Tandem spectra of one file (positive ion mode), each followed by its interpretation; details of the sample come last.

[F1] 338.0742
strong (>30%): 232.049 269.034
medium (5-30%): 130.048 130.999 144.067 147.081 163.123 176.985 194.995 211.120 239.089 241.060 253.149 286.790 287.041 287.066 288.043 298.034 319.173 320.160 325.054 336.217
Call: Tentative formulas, best first: C10H17N3O8P+ 0.13. Retention 125 s.

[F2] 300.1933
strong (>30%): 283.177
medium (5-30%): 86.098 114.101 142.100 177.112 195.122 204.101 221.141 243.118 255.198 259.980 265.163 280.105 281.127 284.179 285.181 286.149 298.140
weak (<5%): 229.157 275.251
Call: Ion formula probably C19H26NO2+. Some main peaks are unassigned, so the spectrum may be mixed. Retention 118 s.

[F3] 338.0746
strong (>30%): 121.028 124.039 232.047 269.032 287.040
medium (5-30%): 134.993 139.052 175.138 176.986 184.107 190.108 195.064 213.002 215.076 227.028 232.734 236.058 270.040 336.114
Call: Tentative formulas, best first: C10H17N3O8P+ 0.15. Precursor loses C8H13NO5 to 134.993. Retention 127 s.

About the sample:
Organism or sample type: Homo sapiens
Acquired on: maXis
Preparation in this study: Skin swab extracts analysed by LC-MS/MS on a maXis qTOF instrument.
Sample metadata: material: skin swab extract
Dataset: skin swabs
